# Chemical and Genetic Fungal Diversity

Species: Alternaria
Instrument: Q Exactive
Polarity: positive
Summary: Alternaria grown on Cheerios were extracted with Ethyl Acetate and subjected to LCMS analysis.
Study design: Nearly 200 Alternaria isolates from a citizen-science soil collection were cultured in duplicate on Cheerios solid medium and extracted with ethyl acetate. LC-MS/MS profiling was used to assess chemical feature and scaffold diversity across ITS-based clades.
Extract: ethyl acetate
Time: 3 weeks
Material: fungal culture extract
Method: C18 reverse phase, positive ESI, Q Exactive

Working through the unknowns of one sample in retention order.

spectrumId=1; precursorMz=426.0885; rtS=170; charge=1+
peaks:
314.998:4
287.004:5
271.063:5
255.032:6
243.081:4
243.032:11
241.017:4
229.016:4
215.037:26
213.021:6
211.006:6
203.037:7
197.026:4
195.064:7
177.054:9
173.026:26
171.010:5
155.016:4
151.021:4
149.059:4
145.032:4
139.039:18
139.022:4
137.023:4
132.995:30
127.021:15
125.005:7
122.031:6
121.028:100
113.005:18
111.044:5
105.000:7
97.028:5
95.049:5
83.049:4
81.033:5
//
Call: Likely formula C15H20O9S2 ([M+NH4]+, ion C15H24NO9S2+).

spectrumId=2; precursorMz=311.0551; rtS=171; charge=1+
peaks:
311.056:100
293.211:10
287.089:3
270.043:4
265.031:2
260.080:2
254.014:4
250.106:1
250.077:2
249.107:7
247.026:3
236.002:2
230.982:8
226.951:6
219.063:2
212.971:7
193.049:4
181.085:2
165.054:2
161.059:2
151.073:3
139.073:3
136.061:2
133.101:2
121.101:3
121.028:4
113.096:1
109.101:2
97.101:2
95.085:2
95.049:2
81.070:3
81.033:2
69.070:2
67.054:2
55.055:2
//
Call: Best ion formula, uncertain: C12H16NaO6S+. Another ion of the same compound would help confirm this.

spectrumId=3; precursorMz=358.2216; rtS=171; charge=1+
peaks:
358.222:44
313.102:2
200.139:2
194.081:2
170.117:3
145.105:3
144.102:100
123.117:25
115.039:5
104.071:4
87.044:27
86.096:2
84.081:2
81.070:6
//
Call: Likely formula C18H31NO6 ([M+H]+, ion C18H32NO6+).

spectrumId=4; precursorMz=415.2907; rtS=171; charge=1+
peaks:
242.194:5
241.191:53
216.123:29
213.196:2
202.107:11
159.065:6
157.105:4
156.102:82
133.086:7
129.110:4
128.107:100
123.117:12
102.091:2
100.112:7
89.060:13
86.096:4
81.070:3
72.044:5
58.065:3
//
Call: By mass alone: 156.102 C8H14NO2+, 128.107 C7H14NO+, 89.060 C4H9O2+. Ranked ion formulas (unconfirmed): C20H39N4O5+ (score 0.59, explains 91%). The first would be C20H38N4O5 as [M+H]+.

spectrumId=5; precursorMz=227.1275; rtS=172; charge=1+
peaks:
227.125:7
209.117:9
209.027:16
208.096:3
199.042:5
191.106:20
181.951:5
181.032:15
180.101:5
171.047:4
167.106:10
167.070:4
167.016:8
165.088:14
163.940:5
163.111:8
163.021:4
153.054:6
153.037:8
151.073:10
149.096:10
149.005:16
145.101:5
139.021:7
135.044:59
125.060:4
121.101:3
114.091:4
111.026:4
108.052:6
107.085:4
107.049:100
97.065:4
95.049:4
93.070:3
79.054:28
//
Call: Neutral losses: 2 H2O to 191.106. Peaks explained: 191.106 C12H15O2+, 149.096 C10H13O+, 107.049 C7H7O+, 79.054 C6H7+. Likely formula C12H18O4 ([M+H]+, ion C12H19O4+).

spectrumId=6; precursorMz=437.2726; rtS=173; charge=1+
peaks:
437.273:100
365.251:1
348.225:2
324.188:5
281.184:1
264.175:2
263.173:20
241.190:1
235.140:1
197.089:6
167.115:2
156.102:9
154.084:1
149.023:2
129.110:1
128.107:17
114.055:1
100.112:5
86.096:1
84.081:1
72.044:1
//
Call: Best ion formula, uncertain: C20H38N4NaO5+.

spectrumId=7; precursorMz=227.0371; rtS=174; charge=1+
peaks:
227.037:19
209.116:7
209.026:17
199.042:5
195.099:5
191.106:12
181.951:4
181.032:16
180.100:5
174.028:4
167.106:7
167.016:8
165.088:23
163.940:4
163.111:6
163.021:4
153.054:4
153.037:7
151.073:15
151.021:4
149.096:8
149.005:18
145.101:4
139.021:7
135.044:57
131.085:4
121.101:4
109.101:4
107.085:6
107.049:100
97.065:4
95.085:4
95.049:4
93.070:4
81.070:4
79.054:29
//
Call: Neutral losses: H2O to 209.026, CH2O2 to 181.032. Best ion formula, uncertain: C10H11O4S+.
Possible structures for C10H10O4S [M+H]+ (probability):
  2-(1-hydroxy-2-oxo-2-phenylethyl)sulfanylacetic acid, O=C(O)CSC(O)C(=O)c1ccccc1 11%
  something else 89%

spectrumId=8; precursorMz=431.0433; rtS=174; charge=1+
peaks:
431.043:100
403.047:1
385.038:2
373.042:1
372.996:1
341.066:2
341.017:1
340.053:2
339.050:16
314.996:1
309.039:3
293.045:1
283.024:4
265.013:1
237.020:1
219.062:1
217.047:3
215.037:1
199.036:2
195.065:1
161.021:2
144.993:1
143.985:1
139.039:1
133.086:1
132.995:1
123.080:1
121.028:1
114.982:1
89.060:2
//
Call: Neutral losses: CH2O2 to 385.038. Fragment formulas: 385.038 C14H18NaO7S2+, 339.050 C13H16NaO7S+, 309.039 C12H14NaO6S+, 283.024 C10H12NaO6S+, 217.047 C10H10NaO4+, 199.036 C10H8NaO3+. Likely formula C15H20O9S2 ([M+Na]+, ion C15H20NaO9S2+).

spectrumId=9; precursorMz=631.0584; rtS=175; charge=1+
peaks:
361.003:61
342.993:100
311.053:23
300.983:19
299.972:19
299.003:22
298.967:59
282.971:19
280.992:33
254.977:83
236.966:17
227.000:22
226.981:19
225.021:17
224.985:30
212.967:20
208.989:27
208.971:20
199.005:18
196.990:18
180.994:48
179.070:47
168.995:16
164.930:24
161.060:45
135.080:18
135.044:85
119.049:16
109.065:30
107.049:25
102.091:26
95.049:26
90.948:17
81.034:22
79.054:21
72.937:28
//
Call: By mass alone: 109.065 C7H9O+, 102.091 C5H12NO+, 95.049 C6H7O+.

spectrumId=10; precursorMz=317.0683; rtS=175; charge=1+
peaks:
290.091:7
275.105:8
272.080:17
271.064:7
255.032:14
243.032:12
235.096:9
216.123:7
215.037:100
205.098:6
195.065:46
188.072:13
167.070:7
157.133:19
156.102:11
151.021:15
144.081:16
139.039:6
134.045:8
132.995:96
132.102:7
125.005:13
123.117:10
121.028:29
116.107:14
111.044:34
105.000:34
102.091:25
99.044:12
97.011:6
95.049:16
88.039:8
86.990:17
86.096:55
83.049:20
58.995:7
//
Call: Probably not a sample metabolite as such: calcium adduct ion, CaC15H17O5+.

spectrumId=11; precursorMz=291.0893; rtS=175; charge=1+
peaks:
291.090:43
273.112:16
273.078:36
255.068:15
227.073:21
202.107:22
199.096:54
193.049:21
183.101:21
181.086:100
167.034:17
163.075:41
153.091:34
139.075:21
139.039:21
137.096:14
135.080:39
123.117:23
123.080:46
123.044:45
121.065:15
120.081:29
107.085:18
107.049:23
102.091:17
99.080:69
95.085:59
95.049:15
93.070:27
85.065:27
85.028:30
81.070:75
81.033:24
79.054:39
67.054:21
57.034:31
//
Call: Neutral losses: 2 H2O to 255.068, CH2O2 + H2O to 227.073. By mass alone: 99.080 C6H11O+, 95.085 C7H11+, 81.070 C6H9+.

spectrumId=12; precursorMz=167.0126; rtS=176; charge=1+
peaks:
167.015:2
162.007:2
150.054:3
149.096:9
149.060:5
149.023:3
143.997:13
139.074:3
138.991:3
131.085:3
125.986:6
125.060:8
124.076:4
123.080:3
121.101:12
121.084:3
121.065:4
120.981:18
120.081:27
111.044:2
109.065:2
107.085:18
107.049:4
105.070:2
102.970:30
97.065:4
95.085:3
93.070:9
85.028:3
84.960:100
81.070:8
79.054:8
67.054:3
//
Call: Probably not a sample metabolite as such: calcium adduct ion, CaC5H7N2O2+.

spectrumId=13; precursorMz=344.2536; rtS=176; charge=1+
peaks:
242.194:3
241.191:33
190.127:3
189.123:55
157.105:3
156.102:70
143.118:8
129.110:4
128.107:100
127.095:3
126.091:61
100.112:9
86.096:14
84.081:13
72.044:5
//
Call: Best ion formula, uncertain: C17H34N3O4+.

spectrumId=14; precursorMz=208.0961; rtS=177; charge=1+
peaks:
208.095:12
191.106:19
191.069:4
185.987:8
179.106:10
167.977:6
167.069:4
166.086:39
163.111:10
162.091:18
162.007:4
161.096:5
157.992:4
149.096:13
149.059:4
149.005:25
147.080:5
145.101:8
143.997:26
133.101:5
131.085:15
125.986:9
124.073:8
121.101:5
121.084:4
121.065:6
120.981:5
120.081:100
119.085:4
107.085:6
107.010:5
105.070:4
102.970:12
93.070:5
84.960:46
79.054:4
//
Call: Neutral losses: C2H2O to 166.086, CH2O2 to 162.091. [M+H]+ of C11H13NO3, probably N-acetylphenylalanine, CC(=O)NC(Cc1ccccc1)C(=O)O. Class: Carboxylic acids and derivatives.
Possible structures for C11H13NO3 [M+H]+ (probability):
  N-acetylphenylalanine, CC(=O)NC(Cc1ccccc1)C(=O)O 86%
  something else 14%

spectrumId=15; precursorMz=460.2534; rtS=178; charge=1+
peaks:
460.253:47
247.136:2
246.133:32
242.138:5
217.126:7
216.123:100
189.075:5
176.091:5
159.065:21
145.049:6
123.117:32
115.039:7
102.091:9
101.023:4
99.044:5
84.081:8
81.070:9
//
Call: Best ion formula, uncertain: C22H38NO9+.

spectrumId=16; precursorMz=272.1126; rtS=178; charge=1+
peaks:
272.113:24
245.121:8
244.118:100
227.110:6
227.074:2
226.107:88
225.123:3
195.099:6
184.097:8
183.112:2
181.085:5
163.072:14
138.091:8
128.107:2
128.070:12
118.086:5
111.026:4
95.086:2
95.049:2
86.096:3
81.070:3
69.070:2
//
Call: Neutral losses: CO to 244.118, CH2O2 to 226.107. Best ion formula, uncertain: C12H18NO6+. A better scan would help confirm this.
